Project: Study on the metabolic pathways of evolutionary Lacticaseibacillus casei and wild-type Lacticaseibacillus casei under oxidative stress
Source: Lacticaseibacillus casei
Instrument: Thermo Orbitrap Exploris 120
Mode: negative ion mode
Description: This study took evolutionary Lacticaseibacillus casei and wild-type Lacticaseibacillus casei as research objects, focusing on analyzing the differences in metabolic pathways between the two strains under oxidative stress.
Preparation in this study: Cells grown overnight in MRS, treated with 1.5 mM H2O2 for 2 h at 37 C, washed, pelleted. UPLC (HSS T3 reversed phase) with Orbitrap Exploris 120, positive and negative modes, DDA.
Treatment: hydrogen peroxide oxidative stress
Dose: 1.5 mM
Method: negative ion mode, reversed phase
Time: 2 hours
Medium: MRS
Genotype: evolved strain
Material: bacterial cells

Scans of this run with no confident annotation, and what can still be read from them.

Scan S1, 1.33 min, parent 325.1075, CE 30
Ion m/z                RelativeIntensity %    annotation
111.020                0.9                    C4H3N2O2-
124.008                3.3                    C2H6NO3S- taurine
195.045                1.2                    C5H11N2O4S-
223.039                2.8                    C6H11N2O5S-
325.108                100.0                  C11H21N2O7S- precursor
Annotation?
Likely CC(C)(CO)C(O)C(=O)NCCC(=O)NCCS(=O)(=O)O (C11H22N2O7S, [M-H]-). Confidence 0.79.
Ranked candidates for C11H22N2O7S [M-H]-: CC(C)(CO)C(O)C(=O)NCCC(=O)NCCS(=O)(=O)O, p=0.79; not listed, p=0.21

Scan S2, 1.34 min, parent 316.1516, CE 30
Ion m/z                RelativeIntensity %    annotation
69.972                 5.6
71.014                 8.8                    C3H3O2-
74.025                 6.0                    C2H4NO2-
83.040                 5.7
88.040                 100.0                  C3H6NO2-
96.970                 25.8
114.019                7.0                    C4H4NO3-
115.004                14.5                   C4H3O4-
116.072                62.1                   C5H10NO2-
128.035                86.6                   C5H6NO3-
130.051                5.9                    C5H8NO3-
130.088                13.4                   C6H12NO2-
132.031                6.8                    C4H6NO4-
138.056                20.3                   C7H8NO2-
155.083                12.0                   C7H11N2O2-
181.062                24.5                   C8H9N2O3-
183.114                12.1                   C9H15N2O2-
199.072                36.5                   C8H11N2O4-
200.141                50.0                   C9H18N3O2-
201.125                14.4                   C9H17N2O3-
209.094                5.3                    C10H13N2O3-
226.120                31.7                   C10H16N3O3- loss of C3H6O3
227.104                44.9                   C10H15N2O4- loss of C3H7NO2
237.089                32.6                   C11H13N2O4- loss of C2H9NO2
254.152                21.9                   C12H20N3O3- loss of CH2O3
257.969                5.6
272.162                7.5                    C12H22N3O4- loss of CO2
282.812                5.1
298.140                40.8
316.155                16.2
Annotation?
Tentatively Val-Glu-Ala, CC(NC(=O)C(CCC(=O)O)NC(=O)C(N)C(C)C)C(=O)O or a related isomer (C13H23N3O6, [M-H]-). Confidence 0.51.
Ranked candidates for C13H23N3O6 [M-H]-: Val-Glu-Ala, CC(NC(=O)C(CCC(=O)O)NC(=O)C(N)C(C)C)C(=O)O, p=0.37; not listed, p=0.63

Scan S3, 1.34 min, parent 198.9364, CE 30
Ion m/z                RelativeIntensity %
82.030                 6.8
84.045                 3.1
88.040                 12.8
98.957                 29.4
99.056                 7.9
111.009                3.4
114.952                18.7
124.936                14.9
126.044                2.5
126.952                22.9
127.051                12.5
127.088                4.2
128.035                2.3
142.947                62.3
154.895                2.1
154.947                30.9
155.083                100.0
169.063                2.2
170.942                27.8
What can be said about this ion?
Reads as inorganic or metal-containing ion. A better scan would help confirm this. Confidence 0.78. The spectrum may be mixed.

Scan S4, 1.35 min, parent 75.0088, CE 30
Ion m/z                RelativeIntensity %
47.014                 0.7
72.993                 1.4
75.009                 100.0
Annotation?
Ion formula C2H3O3-; adduct and structure open. May be an in-source fragment.

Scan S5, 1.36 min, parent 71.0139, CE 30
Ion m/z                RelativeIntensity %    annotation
41.003                 23.9                   C2HO- loss of CH2O
43.019                 18.4                   C2H3O- loss of CO
43.561                 3.6
62.084                 3.1
71.014                 100.0                  C3H3O2- precursor
Best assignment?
Ion formula C3H3O2-; adduct and structure open. Confidence 1.00.
Ranked candidates for C3H4O2 [M-H]-: Acrylic acid, C=CC(=O)O, p=0.10; not listed, p=0.90

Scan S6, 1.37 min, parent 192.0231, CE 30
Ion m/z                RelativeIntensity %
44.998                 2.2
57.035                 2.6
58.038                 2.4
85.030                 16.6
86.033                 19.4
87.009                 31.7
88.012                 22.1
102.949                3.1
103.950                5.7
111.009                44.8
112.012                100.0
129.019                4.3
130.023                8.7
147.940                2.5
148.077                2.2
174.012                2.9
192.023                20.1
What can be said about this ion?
Ion formula C6H7O7-; adduct and structure open. The selected precursor is its M+1 isotope peak.

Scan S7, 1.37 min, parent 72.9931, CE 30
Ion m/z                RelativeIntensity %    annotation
44.998                 17.5                   CHO2- loss of CO
46.009                 2.2
67.309                 2.5
72.993                 100.0                  C2HO3- precursor
What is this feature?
Ion formula C2HO3-; adduct and structure open. A better scan would help confirm this. Confidence 0.98.
Ranked candidates for C2H2O3 [M-H]-: glyoxylate, O=CC(=O)O, p=0.19; not listed, p=0.81

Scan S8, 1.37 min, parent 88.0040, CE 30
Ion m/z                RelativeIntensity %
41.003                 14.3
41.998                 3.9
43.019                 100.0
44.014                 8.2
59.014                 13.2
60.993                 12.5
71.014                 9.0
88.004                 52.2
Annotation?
Neutral losses: HCN to 60.993. Small ions: 41.003 C2HO-.

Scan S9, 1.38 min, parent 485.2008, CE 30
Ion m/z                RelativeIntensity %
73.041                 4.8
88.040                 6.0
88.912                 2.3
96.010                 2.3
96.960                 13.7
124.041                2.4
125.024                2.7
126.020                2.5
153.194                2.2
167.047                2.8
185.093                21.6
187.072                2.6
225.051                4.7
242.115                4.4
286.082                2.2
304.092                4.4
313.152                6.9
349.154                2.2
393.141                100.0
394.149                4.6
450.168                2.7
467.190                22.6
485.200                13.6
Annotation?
Neutral losses: H2O to 467.190. Small ions: 88.040 C3H6NO2-.

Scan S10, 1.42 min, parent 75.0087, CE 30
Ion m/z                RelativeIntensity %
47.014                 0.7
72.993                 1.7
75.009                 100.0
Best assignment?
Ion formula C2H3O3-; adduct and structure open. May be an in-source fragment.

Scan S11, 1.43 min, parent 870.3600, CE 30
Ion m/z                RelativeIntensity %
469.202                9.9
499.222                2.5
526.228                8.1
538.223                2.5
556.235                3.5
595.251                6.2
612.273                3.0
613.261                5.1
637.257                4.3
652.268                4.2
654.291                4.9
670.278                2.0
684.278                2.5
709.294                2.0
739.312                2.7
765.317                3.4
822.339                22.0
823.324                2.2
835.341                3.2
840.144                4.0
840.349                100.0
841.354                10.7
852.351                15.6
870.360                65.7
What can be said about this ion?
Neutral losses: H2O to 852.351, CH2O to 840.349.

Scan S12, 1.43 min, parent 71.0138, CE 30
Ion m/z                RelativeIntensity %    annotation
41.003                 19.8                   C2HO- loss of CH2O
41.035                 3.6
43.019                 16.1                   C2H3O- loss of CO
44.681                 3.7
44.998                 5.0                    CHO2- loss of C2H2
71.014                 100.0                  C3H3O2- precursor
Best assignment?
[M-H]- of C3H4O2; best candidate, uncertain: Acrylic acid, C=CC(=O)O. Confidence 0.59.
Ranked candidates for C3H4O2 [M-H]-: Acrylic acid, C=CC(=O)O, p=0.59; not listed, p=0.41

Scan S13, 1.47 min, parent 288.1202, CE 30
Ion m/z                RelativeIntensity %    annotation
74.025                 4.7                    C2H4NO2-
83.025                 3.6
112.040                2.3
116.072                6.9                    C5H10NO2-
124.077                4.2                    C7H10NO-
127.051                2.2
155.083                3.9
183.113                2.1
209.093                7.1                    C10H13N2O3- loss of CH5NO3
214.156                3.0
226.155                4.1
253.083                100.0                  C11H13N2O5- loss of H2O + NH3
254.087                2.5
258.147                7.4
270.110                12.2                   C11H16N3O5- loss of H2O
Best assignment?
Tentatively Asp-Gly-Val, CC(C)C(NC(=O)CNC(=O)C(N)CC(=O)O)C(=O)O or a related isomer (C11H19N3O6, [M-H]-). Confidence 0.67.
Ranked candidates for C11H19N3O6 [M-H]-: Asp-Gly-Val, CC(C)C(NC(=O)CNC(=O)C(N)CC(=O)O)C(=O)O, p=0.67; not listed, p=0.33

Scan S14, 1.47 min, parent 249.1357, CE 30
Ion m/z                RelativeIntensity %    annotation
67.030                 15.4                   C3H3N2-
93.046                 3.7
168.090                7.8
169.098                100.0                  C8H13N2O2- loss of C4H4N2
181.098                8.8                    C9H13N2O2- loss of C3H4N2
206.129                9.6                    C11H16N3O- loss of HNCO
231.124                2.4
249.136                47.6                   C12H17N4O2- precursor
What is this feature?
Tentatively Cyclo(histidyl-leucyl), CC(C)CC1NC(=O)C(Cc2cnc[nH]2)NC1=O or a related isomer (C12H18N4O2, [M-H]-). Confidence 0.66.
Ranked candidates for C12H18N4O2 [M-H]-: Cyclo(histidyl-leucyl), CC(C)CC1NC(=O)C(Cc2cnc[nH]2)NC1=O, p=0.66; not listed, p=0.34

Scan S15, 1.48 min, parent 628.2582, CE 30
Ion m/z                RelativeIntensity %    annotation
74.025                 4.7                    C2H4NO2-
128.035                6.6                    C5H6NO3-
185.056                7.5                    C7H9N2O4-
187.073                3.2
228.099                10.1                   C9H14N3O4-
355.126                5.3                    C14H19N4O7-
372.154                4.2
373.138                3.9
398.168                47.0                   C16H24N5O7-
398.234                2.3
412.149                3.8
430.158                2.7
442.194                2.5
452.179                2.8
465.208                4.9                    C19H33N2O11-
509.200                22.6                   C21H29N6O9-
566.220                7.0
584.232                100.0                  C23H34N7O11- loss of C2H4O
585.238                5.0
628.259                19.3                   C25H38N7O12- precursor
Best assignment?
C25H38N7O12-; most likely C25H39N7O12 as [M-H]-. No structure assigned. Confidence 0.88.

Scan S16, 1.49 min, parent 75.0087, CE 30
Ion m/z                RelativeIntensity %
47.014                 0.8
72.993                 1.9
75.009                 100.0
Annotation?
Ion formula C2H3O3-; adduct and structure open. May be an in-source fragment.
